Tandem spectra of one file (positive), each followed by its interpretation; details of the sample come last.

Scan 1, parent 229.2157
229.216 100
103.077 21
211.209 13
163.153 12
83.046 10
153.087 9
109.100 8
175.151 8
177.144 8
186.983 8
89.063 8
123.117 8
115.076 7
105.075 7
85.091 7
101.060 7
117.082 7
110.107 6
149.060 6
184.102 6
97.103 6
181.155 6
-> Ion formula probably C14H29O2+. tR 7.0 min.

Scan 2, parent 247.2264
229.217 100 C14H29O2+ (H2O lost)
247.225 73 C14H31O3+ precursor
230.222 35
103.075 30 C5H11O2+
90.065 19
83.084 17 C6H11+
231.208 16
101.056 15
111.116 15 C8H15+
89.047 14
165.133 14
211.116 14
229.178 14
109.106 12
229.250 12
135.118 11 C10H15+
188.104 10
191.167 7
-> Ion formula probably C14H31O3+. Estimated probability 0.55. tR 7.0 min.

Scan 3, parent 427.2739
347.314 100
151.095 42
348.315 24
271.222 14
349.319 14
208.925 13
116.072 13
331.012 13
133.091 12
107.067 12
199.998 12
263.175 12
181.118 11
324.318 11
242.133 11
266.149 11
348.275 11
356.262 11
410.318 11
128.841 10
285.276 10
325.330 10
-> Composition C20H43O7S+; not identified further. This scan alone may not settle the call. tR 7.0 min.

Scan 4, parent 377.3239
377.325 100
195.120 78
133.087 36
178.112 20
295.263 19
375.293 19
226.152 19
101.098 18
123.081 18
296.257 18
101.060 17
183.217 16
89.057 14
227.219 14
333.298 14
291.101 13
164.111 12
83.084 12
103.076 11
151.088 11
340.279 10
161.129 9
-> Composition C21H45O5+; not identified further. This scan alone may not settle the call. tR 7.1 min.

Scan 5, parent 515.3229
435.369 100 C24H51O6+ (SO3 lost)
239.150 23 C10H23O6+
133.085 23 C6H13O3+
436.378 17
285.281 14 C18H37O2+
513.342 13
240.151 13
127.147 12 C9H19+
436.308 12
177.111 11 C8H17O4+
411.327 11
243.147 11
113.132 10 C8H17+
263.240 10 C18H31O+
391.254 10
398.233 10
504.316 10
97.086 10
241.250 10 C16H33O+
422.226 10
205.104 10 C13H17S+
341.058 10
-> Ion formula probably C24H51O9S+. This scan alone may not settle the call. Estimated probability 0.73. tR 7.1 min.
Candidates for C24H50O9S [M+H]+, with the chance of each: CCCCCCCCCCCCCCOCCOCCOCCOCCOCCOS(=O)(=O)O 0.27; other 0.73

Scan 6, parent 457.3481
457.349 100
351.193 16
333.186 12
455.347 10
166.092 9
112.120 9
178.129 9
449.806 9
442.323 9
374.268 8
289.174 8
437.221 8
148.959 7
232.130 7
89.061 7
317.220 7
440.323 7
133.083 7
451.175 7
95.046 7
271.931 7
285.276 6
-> Ion formula probably C24H50NaO6+. Another ion of the same compound would help confirm this. tR 7.1 min.

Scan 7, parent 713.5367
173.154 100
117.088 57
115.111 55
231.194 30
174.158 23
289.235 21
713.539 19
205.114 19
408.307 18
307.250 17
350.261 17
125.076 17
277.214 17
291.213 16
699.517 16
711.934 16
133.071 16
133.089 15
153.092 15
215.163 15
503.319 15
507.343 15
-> Ion formula probably C37H77O12+. This scan alone may not settle the call. Some main peaks are unassigned, so the spectrum may be mixed. tR 7.1 min.

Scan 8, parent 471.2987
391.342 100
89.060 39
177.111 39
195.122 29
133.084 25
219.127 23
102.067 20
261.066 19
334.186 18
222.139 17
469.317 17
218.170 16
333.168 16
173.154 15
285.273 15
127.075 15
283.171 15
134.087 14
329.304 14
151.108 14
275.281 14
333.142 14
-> Ion formula probably C22H47O8S+. This scan alone may not settle the call. tR 7.1 min.

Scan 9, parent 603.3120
603.313 100 C29H43N6O8+ precursor
483.366 11
523.425 6
523.350 6
484.368 5
525.349 4
287.158 4
601.306 4
239.087 3
177.115 3
375.247 3
524.438 3
283.107 3
167.104 3
191.005 3
211.240 3 C15H31+
294.194 3
329.156 3
409.189 3
214.156 2 C10H20N3O2+
227.126 2
139.146 2
-> Ion formula probably C29H43N6O8+. This spectrum alone may not be enough to confirm it. Estimated probability 0.63. tR 7.2 min.
Candidates for C29H42N6O8 [M+H]+, with the chance of each: CC(C)C(N)C(=O)N1CCCC1C(=O)NC(Cc1ccc(O)cc1)C(=O)N1CCCC1C(=O)NC(CCC(N)=O)C(=O)O 0.23; other 0.77

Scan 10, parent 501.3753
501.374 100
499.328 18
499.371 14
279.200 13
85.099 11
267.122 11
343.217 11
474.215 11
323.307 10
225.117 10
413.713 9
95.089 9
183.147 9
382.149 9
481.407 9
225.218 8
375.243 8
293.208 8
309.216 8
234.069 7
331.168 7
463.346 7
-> Ion formula probably C26H54NaO7+. Another ion of the same compound would help confirm this. tR 7.2 min.

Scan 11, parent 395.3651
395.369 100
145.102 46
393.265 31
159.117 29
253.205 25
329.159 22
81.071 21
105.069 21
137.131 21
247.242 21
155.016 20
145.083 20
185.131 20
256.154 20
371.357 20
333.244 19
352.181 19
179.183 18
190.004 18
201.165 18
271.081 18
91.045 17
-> Ion formula probably C29H47+. This scan alone may not settle the call. Some main peaks are unassigned, so the spectrum may be mixed. tR 7.2 min.

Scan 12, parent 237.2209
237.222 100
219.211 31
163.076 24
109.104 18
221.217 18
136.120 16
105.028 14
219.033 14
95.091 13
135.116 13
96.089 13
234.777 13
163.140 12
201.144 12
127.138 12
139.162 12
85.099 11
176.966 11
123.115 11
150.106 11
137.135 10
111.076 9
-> Ion formula probably C16H29O+. Some main peaks are unassigned, so the spectrum may be mixed. tR 7.2 min.

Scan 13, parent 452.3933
435.367 100 C24H51O6+ (NH3 lost)
452.395 22 C24H54NO6+ precursor
436.369 21
239.148 18 C10H23O6+
133.086 16
89.059 8
177.111 6
285.278 3
-> [M+NH4]+ of C24H50O6; a weak lead is CCCCCCCCCCCCCCOCCOCCOCCOCCOCCO or something close to it. Estimated probability 0.65. tR 7.4 min.
Candidates for C24H50O6 [M+NH4]+, with the chance of each: CCCCCCCCCCCCCCOCCOCCOCCOCCOCCO 0.65; other 0.35

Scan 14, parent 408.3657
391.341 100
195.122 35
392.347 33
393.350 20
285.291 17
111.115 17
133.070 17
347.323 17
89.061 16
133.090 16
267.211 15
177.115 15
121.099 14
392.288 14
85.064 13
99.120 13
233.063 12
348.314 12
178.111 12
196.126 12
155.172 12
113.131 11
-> Ion formula probably C22H50NO5+. Another ion of the same compound would help confirm this. tR 7.4 min.

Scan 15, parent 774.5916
774.593 100 C39H84NO13+ precursor
133.085 35 C6H13O3+
299.296 15 C19H39O2+
757.551 11
117.089 9
89.059 9 C4H9O2+
309.192 8 C14H29O7+
177.113 8 C8H17O4+
771.529 8
221.137 7 C10H21O5+
159.102 7 C8H15O3+
333.213 6
626.385 6
131.075 5
141.167 5
227.132 5
429.943 5
132.866 5
175.090 5
657.428 5
128.148 5
134.092 5
-> Ion formula probably C39H84NO13+. Estimated probability 0.57. tR 7.5 min.
Candidates for C39H80O13 [M+NH4]+, with the chance of each: CCCCCCCCCCCCCCCOCCOCCOCCOCCOCCOCCOCCOCCOCCOCCOCCOCCO 0.15; other 0.85

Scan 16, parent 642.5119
642.518 100 C33H72NO10+ precursor
625.490 42 C33H69O10+ (NH3 lost)
133.085 19 C6H13O3+
177.112 16 C8H17O4+
626.487 11 C32H68NO10+ (CH4 lost)
627.496 6
357.302 6
633.068 5
115.111 5 C7H15O+
175.096 5 C8H15O4+
488.509 5
111.118 5 C8H15+
134.089 5
221.137 5 C10H21O5+
265.173 5
283.182 5
416.257 5
255.267 5 C17H35O+
371.230 5 C16H35O9+
131.057 4
261.071 4
220.040 4
-> Ion formula probably C33H72NO10+. This scan alone may not settle the call. Estimated probability 0.89. tR 7.6 min.

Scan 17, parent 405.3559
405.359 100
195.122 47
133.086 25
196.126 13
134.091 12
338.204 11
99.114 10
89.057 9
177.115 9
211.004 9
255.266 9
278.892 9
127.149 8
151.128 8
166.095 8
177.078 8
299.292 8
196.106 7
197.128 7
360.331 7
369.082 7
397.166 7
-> C23H49O5+; most likely C23H48O5 as [M+H]+. No structure assigned. tR 7.7 min.

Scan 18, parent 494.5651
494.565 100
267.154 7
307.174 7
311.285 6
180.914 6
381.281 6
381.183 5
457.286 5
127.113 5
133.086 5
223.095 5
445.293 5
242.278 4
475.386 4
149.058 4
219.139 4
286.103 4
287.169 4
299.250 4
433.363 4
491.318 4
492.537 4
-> Ion formula probably C34H72N+. This scan alone may not settle the call. tR 7.8 min.

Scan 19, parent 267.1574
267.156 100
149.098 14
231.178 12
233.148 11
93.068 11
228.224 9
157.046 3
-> Ion formula probably C15H23O4+. This scan alone may not settle the call. tR 7.9 min.

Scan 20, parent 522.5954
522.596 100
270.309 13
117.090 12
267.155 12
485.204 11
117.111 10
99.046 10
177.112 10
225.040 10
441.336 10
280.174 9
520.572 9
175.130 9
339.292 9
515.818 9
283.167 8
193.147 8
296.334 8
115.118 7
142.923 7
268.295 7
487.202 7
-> Ion formula probably C36H76N+. This scan alone may not settle the call. tR 7.9 min.

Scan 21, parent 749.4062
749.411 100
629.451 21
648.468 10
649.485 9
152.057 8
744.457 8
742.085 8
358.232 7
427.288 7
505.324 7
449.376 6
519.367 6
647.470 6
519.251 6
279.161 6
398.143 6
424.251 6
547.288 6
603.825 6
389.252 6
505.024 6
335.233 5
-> Unassigned. tR 7.9 min.

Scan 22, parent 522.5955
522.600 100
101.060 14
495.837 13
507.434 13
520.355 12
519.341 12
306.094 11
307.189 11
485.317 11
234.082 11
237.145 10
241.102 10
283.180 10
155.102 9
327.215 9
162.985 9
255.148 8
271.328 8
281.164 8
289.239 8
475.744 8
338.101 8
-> Ion formula probably C36H76N+. This scan alone may not settle the call. tR 7.9 min.

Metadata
Organism or sample type: Homo sapiens
Instrument: maXis
This injection: time: Week 12; clinical group: healthy; method: reverse phase C18, positive ESI, Maxis Impact II; material: skin swab, upper back
Title: Lululemon clothes study
Accession: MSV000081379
